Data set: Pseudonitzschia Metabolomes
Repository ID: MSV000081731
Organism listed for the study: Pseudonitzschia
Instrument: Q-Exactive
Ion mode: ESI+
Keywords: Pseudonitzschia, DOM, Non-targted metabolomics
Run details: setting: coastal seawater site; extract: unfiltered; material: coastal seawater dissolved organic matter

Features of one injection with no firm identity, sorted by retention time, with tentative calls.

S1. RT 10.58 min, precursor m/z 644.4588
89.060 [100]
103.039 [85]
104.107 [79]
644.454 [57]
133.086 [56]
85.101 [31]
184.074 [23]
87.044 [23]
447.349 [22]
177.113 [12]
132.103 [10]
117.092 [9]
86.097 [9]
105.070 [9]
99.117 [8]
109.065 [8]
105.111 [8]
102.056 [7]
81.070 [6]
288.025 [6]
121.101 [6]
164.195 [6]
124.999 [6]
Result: Fragments with one fitting formula: 133.086 C6H13O3+, 132.103 C6H14NO2+, 121.101 C9H13+, 117.092 C6H13O2+, 109.065 C7H9O+, 105.070 C8H9+, 104.107 C5H14NO+, 103.039 C4H7O3+, 102.056 C4H8NO2+, 99.117 C7H15+, 89.060 C4H9O2+, 87.044 C4H7O2+, 86.097 C5H12N+, 85.101 C6H13+, 81.070 C6H9+. Often a marker: 133.086 (polyethylene glycol unit), 104.107 (choline), 89.060 (polyethylene glycol unit); isomers are possible. No confident formula. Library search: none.

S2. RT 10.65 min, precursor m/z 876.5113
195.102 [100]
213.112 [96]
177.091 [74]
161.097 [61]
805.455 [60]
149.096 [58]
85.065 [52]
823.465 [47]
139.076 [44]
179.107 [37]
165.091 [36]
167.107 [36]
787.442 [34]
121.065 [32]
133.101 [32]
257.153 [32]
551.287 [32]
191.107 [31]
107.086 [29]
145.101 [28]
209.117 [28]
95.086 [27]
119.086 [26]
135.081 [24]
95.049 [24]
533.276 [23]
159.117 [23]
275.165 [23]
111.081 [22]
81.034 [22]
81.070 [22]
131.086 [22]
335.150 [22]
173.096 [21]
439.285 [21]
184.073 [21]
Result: Fragments with one fitting formula: 159.117 C12H15+, 149.096 C10H13O+, 145.101 C11H13+, 135.081 C9H11O+, 133.101 C10H13+, 131.086 C10H11+, 121.065 C8H9O+, 119.086 C9H11+, 111.081 C7H11O+, 107.086 C8H11+, 95.086 C7H11+, 95.049 C6H7O+, 85.065 C5H9O+, 81.070 C6H9+, 81.034 C5H5O+. No confident formula. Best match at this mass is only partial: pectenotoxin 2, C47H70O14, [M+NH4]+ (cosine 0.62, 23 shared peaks).

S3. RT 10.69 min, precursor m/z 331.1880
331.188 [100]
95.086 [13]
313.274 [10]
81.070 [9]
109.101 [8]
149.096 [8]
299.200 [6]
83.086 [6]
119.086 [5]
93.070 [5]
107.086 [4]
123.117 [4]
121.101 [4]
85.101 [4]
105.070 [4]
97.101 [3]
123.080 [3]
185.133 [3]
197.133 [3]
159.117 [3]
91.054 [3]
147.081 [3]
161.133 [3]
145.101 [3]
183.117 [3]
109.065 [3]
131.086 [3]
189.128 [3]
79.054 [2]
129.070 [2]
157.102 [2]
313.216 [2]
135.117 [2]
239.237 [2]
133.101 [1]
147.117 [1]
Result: Fragments with one fitting formula: 161.133 C12H17+, 159.117 C12H15+, 149.096 C10H13O+, 147.117 C11H15+, 145.101 C11H13+, 135.117 C10H15+, 133.101 C10H13+, 131.086 C10H11+, 129.070 C10H9+, 123.117 C9H15+, 121.101 C9H13+, 119.086 C9H11+, 109.101 C8H13+, 109.065 C7H9O+, 107.086 C8H11+, 105.070 C8H9+, 97.101 C7H13+, 95.086 C7H11+, 93.070 C7H9+, 91.054 C7H7+, 85.101 C6H13+, 83.086 C6H11+, 81.070 C6H9+, 79.054 C6H7+. Often a marker: 91.054 (benzyl or tropylium); isomers are possible. No confident formula. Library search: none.

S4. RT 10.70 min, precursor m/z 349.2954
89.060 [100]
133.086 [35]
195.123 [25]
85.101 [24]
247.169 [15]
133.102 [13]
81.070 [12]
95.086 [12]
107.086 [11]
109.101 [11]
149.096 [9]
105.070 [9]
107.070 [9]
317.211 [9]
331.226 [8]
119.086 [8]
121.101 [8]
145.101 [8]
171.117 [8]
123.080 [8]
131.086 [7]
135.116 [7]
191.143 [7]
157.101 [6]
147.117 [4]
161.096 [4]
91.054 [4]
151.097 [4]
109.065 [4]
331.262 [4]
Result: Fragments with one fitting formula: 149.096 C10H13O+, 145.101 C11H13+, 135.116 C10H15+, 133.102 C10H13+, 133.086 C6H13O3+, 131.086 C10H11+, 121.101 C9H13+, 119.086 C9H11+, 109.101 C8H13+, 107.086 C8H11+, 107.070 C4H11O3+, 105.070 C8H9+, 95.086 C7H11+, 89.060 C4H9O2+, 85.101 C6H13+, 81.070 C6H9+. Often a marker: 133.086 (polyethylene glycol unit), 89.060 (polyethylene glycol unit); isomers are possible. No confident formula. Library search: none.

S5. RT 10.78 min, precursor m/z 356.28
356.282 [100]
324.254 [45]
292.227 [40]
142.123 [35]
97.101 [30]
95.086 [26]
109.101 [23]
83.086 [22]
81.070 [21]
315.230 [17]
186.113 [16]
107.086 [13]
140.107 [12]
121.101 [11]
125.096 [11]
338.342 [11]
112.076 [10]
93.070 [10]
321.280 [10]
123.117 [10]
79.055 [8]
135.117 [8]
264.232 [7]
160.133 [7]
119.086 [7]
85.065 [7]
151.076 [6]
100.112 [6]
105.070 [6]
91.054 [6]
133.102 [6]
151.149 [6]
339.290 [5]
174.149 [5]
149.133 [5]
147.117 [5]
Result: Fragments with one fitting formula: 174.149 C9H20NO2+, 151.149 C11H19+, 149.133 C11H17+, 147.117 C11H15+, 142.123 C8H16NO+, 135.117 C10H15+, 133.102 C10H13+, 125.096 C8H13O+, 123.117 C9H15+, 121.101 C9H13+, 119.086 C9H11+, 112.076 C6H10NO+, 109.101 C8H13+, 107.086 C8H11+, 105.070 C8H9+, 100.112 C6H14N+, 97.101 C7H13+, 95.086 C7H11+, 93.070 C7H9+, 91.054 C7H7+, 85.065 C5H9O+, 83.086 C6H11+, 81.070 C6H9+, 79.055 C6H7+. No confident formula. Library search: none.

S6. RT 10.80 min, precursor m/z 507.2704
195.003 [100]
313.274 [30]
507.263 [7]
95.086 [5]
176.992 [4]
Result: Fragments with one fitting formula: 95.086 C7H11+. No confident formula. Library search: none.

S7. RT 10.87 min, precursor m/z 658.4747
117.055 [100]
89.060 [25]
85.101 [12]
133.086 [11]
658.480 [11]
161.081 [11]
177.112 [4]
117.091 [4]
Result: Fragments with one fitting formula: 133.086 C6H13O3+, 117.055 C5H9O3+, 89.060 C4H9O2+, 85.101 C6H13+. Often a marker: 89.060 (polyethylene glycol unit); isomers are possible. No confident formula. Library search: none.

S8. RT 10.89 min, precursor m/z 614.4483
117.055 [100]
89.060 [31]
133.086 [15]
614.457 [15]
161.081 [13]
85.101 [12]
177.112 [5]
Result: Fragments with one fitting formula: 117.055 C5H9O3+, 89.060 C4H9O2+, 85.101 C6H13+. Often a marker: 89.060 (polyethylene glycol unit); isomers are possible. No confident formula. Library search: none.

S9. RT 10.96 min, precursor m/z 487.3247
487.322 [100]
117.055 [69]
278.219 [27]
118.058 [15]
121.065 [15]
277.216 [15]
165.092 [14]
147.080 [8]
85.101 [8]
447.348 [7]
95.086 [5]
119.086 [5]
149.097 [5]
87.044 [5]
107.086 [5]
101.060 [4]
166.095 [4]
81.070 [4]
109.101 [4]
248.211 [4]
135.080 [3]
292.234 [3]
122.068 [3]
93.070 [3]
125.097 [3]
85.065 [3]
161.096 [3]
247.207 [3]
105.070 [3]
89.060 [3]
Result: Fragments with one fitting formula: 165.092 C10H13O2+, 149.097 C10H13O+, 121.065 C8H9O+, 119.086 C9H11+, 117.055 C5H9O3+, 109.101 C8H13+, 107.086 C8H11+, 101.060 C5H9O2+, 95.086 C7H11+, 87.044 C4H7O2+, 85.101 C6H13+, 81.070 C6H9+. No confident formula. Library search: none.

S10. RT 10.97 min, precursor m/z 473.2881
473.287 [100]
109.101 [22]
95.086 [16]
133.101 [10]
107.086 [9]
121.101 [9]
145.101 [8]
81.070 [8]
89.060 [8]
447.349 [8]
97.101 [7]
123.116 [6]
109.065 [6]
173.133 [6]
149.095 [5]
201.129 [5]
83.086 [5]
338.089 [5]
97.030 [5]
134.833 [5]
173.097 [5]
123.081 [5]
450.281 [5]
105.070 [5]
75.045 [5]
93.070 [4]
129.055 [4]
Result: Fragments with one fitting formula: 173.133 C13H17+, 145.101 C11H13+, 133.101 C10H13+, 129.055 C6H9O3+, 123.116 C9H15+, 123.081 C8H11O+, 121.101 C9H13+, 109.101 C8H13+, 109.065 C7H9O+, 107.086 C8H11+, 105.070 C8H9+, 97.101 C7H13+, 95.086 C7H11+, 93.070 C7H9+, 89.060 C4H9O2+, 83.086 C6H11+, 81.070 C6H9+, 75.045 C3H7O2+. Often a marker: 89.060 (polyethylene glycol unit); isomers are possible. No confident formula. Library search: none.

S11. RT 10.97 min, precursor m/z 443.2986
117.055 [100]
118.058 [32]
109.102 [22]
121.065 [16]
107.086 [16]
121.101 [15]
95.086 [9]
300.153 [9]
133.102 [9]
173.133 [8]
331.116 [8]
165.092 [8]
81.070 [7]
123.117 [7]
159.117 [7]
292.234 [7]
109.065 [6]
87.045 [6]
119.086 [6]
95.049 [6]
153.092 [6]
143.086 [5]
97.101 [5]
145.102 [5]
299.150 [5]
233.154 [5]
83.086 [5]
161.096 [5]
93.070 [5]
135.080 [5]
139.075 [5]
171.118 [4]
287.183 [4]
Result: Fragments with one fitting formula: 173.133 C13H17+, 159.117 C12H15+, 145.102 C11H13+, 143.086 C11H11+, 133.102 C10H13+, 123.117 C9H15+, 121.101 C9H13+, 121.065 C8H9O+, 119.086 C9H11+, 117.055 C5H9O3+, 109.102 C8H13+, 109.065 C7H9O+, 107.086 C8H11+, 97.101 C7H13+, 95.086 C7H11+, 95.049 C6H7O+, 87.045 C4H7O2+, 81.070 C6H9+. No confident formula. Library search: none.

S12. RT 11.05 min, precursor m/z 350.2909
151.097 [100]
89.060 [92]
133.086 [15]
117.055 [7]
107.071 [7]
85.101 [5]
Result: Fragments with one fitting formula: 133.086 C6H13O3+, 117.055 C5H9O3+, 107.071 C4H11O3+, 89.060 C4H9O2+. Often a marker: 89.060 (polyethylene glycol unit); isomers are possible. No confident formula. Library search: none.

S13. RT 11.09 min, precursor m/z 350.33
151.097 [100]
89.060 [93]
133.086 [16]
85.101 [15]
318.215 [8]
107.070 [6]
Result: Fragments with one fitting formula: 107.070 C4H11O3+, 89.060 C4H9O2+, 85.101 C6H13+. Often a marker: 89.060 (polyethylene glycol unit); isomers are possible. No confident formula. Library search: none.

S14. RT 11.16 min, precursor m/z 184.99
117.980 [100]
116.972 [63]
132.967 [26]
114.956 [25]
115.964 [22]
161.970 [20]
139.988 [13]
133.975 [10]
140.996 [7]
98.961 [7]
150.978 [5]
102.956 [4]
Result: Likely inorganic or metal-containing ion.

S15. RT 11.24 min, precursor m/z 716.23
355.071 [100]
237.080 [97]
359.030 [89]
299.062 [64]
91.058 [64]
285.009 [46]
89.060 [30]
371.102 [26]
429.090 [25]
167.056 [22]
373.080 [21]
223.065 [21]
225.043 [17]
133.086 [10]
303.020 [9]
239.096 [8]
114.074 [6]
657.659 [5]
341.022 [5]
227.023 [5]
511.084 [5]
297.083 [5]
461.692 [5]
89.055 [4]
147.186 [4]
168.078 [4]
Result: Likely siloxane background ion.

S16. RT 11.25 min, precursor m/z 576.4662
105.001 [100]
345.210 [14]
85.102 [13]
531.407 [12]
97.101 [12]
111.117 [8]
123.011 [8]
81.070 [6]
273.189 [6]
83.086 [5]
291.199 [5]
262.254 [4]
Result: Fragments with one fitting formula: 111.117 C8H15+, 97.101 C7H13+, 85.102 C6H13+, 83.086 C6H11+, 81.070 C6H9+. No confident formula. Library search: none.
